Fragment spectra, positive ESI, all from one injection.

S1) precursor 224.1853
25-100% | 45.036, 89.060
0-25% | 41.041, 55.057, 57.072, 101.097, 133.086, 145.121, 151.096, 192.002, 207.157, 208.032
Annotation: Likely Triethylene glycol monobutyl ether, CCCCOCCOCCOCCO (C10H22O4, [M+NH4]+). Eluted at 3.7 min.

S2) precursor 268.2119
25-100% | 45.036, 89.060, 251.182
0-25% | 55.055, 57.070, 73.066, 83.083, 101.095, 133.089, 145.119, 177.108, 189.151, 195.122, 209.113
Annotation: Tentative composition C12H30NO5+. Another ion of the same compound would help confirm this. Eluted at 3.7 min.

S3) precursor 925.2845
25-100% | 907.268 [C56H43O12+ (loss of H2O)]
0-25% | 107.049 [C7H7O+], 199.075 [C13H11O2+], 215.077 [C6H15O8+], 229.085 [C14H13O3+], 347.091 [C21H15O5+], 359.088, 451.114, 453.137, 481.129 [C29H21O7+], 707.177 [C39H31O13+], 707.207, 719.189 [C44H31O10+], 719.200 [C48H31O7+], 801.183, 801.226 [C49H37O11+], 801.279 [C54H41O7+], 813.222, 813.243 [C54H37O8+], 831.242 [C50H39O12+ (loss of C6H6O)], 925.289 [C56H45O13+ (precursor)]
Annotation: Tentatively Kobophenol A, Oc1ccc(C2Oc3cc(O)cc(C4c5c(cc(O)cc5C5C(c6ccc(O)cc6)OC(c6ccc(O)cc6)C5c5cc(O)cc(O)c5)OC4c4ccc(O)cc4)c3C2c2cc(O)cc(O)c2)cc1 or a related isomer (C56H44O13, [M+H]+). Class: 2-arylbenzofuran flavonoids. (p = 0.51). Eluted at 3.7 min.
Possible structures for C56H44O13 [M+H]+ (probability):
- Kobophenol A, Oc1ccc(C2Oc3cc(O)cc(C4c5c(cc(O)cc5C5C(c6ccc(O)cc6)OC(c6ccc(O)cc6)C5c5cc(O)cc(O)c5)OC4c4ccc(O)cc4)c3C2c2cc(O)cc(O)c2)cc1: 0.15
- Oc1ccc(C(O)C2c3c(C4c5cc(O)cc6c5C(c5cc(O)cc(O)c5C4c4ccc(O)cc4)C(c4ccc(O)cc4)O6)c(O)cc(O)c3C(c3ccc(O)cc3)C2c2cc(O)cc(O)c2)cc1: 0.06
- Oc1ccc(C(O)C2c3c4c(cc(O)c3C(c3ccc(O)cc3)C2c2cc(O)cc(O)c2)OC(c2ccc(O)cc2)C4c2cc(O)cc3c2C(c2cc(O)cc(O)c2)C(c2ccc(O)cc2)O3)cc1 (in silico): 0.05
- none of these: 0.74

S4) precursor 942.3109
25-100% | 907.261, 925.286 [C56H45O13+ (loss of NH3)]
0-25% | 199.075 [C13H11O2+], 215.071 [C13H11O3+], 347.096 [C14H19O10+], 359.086, 451.101, 453.131, 479.122, 585.134, 679.196 [C42H31O9+], 707.193 [C43H31O10+], 709.192, 719.180 [C40H31O13+], 801.245 [C53H37O8+], 813.202 [C49H33O12+], 813.238 [C50H37O11+], 925.247
Annotation: The ion is C56H48NO13+. Another ion of the same compound would help confirm this. (p = 0.94). Eluted at 3.7 min.

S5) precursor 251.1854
25-100% | 45.037, 89.059 [C4H9O2+]
0-25% | 41.040 [C3H5+], 43.021, 55.055 [C4H7+], 57.070 [C4H9+], 101.100, 133.086 [C6H13O3+], 163.137, 251.185 [C12H27O5+ (precursor)]
Annotation: Tentatively Tetraethyleneglycol monobutyl ether, CCCCOCCOCCOCCOCCO or a related isomer (C12H26O5, [M+H]+). Class: Organooxygen compounds. (p = 0.58). Eluted at 3.7 min.
Possible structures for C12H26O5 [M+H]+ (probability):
- Tetraethyleneglycol monobutyl ether, CCCCOCCOCCOCCOCCO: 0.36
- none of these: 0.64

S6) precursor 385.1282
25-100% | 107.051, 124.054, 167.071 [C9H11O3+], 175.080, 231.067 [C13H11O4+]
0-25% | 77.039 [C6H5+], 79.057, 115.056, 150.056, 152.046, 160.049, 281.082 [C17H13O4+], 327.060, 367.120 [C21H19O6+ (loss of H2O)]
Annotation: Ion C21H21O7+, likely [M+H]+ of C21H20O7; structure open. This scan alone may not settle the call. (p = 0.71). Eluted at 3.7 min.
Possible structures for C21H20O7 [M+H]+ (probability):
- dihydrofuro-7-O-methylluteone, COc1cc2occ(-c3ccc(O)cc3O)c(=O)c2c2c1CC(C(C)(C)O)O2: 0.21
- COc1cc(-c2coc3cc(O)cc(O)c3c2=O)cc2c1OC(C(C)(C)O)C2: 0.03
- none of these: 0.76

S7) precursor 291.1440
25-100% | 59.051 [C3H7O+], 69.035 [C4H5O+], 87.044 [C4H7O2+], 101.060 [C5H9O2+], 111.016, 113.027, 119.070 [C5H11O3+], 201.083, 245.107
0-25% | 43.022, 45.038, 56.967, 121.066, 131.044, 149.098, 157.053, 184.938, 291.146 [C13H23O7+ (precursor)]
Annotation: Tentatively COC(=O)CC(C)OC(=O)CC(C)OC(=O)CC(C)O or a related isomer (C13H22O7, [M+H]+). (p = 0.51). Eluted at 3.7 min.
Possible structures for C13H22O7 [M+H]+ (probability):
- COC(=O)CC(C)OC(=O)CC(C)OC(=O)CC(C)O: 0.34
- none of these: 0.66

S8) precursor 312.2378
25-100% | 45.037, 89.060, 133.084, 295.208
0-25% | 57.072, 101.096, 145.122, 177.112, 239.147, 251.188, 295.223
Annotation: Ion C14H34NO6+, likely [M+NH4]+ of C14H30O6; structure open. Eluted at 3.8 min.

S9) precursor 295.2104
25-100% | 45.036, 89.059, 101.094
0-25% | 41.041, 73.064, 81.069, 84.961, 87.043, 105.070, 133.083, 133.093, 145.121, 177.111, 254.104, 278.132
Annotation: The ion is C14H31O6+. This scan alone may not settle the call. Eluted at 3.8 min.

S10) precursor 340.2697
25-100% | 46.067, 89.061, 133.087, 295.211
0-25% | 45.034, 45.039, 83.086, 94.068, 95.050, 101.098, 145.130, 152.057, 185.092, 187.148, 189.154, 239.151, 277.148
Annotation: Losses from the precursor: C2H7N to 295.211. By mass alone: 89.061 C4H9O2+, 83.086 C6H11+, 45.034 C2H5O+. Commonly read as 89.061 (polyethylene glycol unit), though other structures fit. Formula: undetermined. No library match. Eluted at 3.9 min.

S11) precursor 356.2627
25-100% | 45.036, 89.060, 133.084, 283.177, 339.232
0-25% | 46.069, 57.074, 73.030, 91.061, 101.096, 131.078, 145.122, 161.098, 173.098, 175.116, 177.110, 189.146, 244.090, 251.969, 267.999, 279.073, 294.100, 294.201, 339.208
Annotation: The ion is C16H38NO7+. This scan alone may not settle the call. Eluted at 3.9 min.

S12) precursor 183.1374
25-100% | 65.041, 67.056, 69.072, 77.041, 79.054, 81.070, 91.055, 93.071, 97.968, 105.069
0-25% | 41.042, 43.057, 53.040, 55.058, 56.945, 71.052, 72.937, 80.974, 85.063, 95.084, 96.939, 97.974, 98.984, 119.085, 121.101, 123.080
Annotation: The ion is C11H19O2+. Another ion of the same compound would help confirm this. Much of the strong signal is not assigned to this ion. Eluted at 4.0 min.

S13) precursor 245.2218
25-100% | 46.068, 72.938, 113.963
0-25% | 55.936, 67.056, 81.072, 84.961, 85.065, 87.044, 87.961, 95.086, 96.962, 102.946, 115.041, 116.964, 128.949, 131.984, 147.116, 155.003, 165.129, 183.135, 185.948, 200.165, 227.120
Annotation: Losses from the precursor: C2H7N to 200.165. By mass alone: 87.044 C4H7O2+. Formula: undetermined. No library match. Eluted at 4.1 min.

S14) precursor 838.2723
25-100% | 177.053 [C10H9O3+], 557.158 [C17H33O20+]
0-25% | 169.045, 557.182, 838.270 [C38H48NO20+ (precursor)]
Annotation: Ion C38H48NO20+, likely [M+NH4]+ of C38H44O20; structure open. (p = 0.72). Eluted at 4.1 min.
Possible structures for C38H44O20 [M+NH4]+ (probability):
- COc1cc(C=CC(=O)OCC2OC(COC(C)=O)(OC3OC(COC(C)=O)C(O)C(O)C3OC(C)=O)C(OC(=O)C=Cc3ccc(O)c(OC)c3)C2O)ccc1O: 0.28
- none of these: 0.72

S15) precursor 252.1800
25-100% | 45.037, 73.030 [C3H5O2+], 89.060 [C4H9O2+]
0-25% | 57.072, 101.097 [C6H13O+], 133.086 [C6H13O3+], 145.122 [C8H17O2+], 151.096 [C6H15O4+], 207.159 [C10H23O4+ (loss of CH3NO)]
Annotation: Tentatively 2-[2-(2-butoxyethoxy)ethoxy]ethyl formate, CCCCOCCOCCOCCOC=O or a related isomer (C11H22O5, [M+NH4]+). Class: Carboxylic acids and derivatives. (p = 0.52). Eluted at 4.1 min.
Possible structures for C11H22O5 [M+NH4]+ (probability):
- 2-[2-(2-butoxyethoxy)ethoxy]ethyl formate, CCCCOCCOCCOCCOC=O: 0.42
- none of these: 0.58

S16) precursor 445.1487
25-100% | 145.028 [C9H5O2+], 177.055 [C10H9O3+]
0-25% | 149.057, 251.091 [C13H15O5+], 341.014, 427.278
Annotation: Tentatively Diferuloyl glycerol, COc1cc(C=CC(=O)OCC(O)COC(=O)C=Cc2ccc(O)c(OC)c2)ccc1O (C23H24O9, [M+H]+). Class: Cinnamic acids and derivatives. (p = 0.59). Eluted at 4.2 min.
Possible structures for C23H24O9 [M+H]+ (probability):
- Diferuloyl glycerol, COc1cc(C=CC(=O)OCC(O)COC(=O)C=Cc2ccc(O)c(OC)c2)ccc1O: 0.59
- 1,2-diferuloyl-glycerol, COc1cc(C=CC(=O)OCC(CO)OC(=O)C=Cc2ccc(O)c(OC)c2)ccc1O: 0.26
- none of these: 0.15

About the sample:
Source given for the study: unidentified soil organisms
Mass spectrometer: TripleTOF 5600
Study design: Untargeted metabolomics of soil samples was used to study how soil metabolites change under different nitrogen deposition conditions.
Method: positive mode, TripleTOF 5600
Material: soil
Title: Nitrogen deposition soil samples
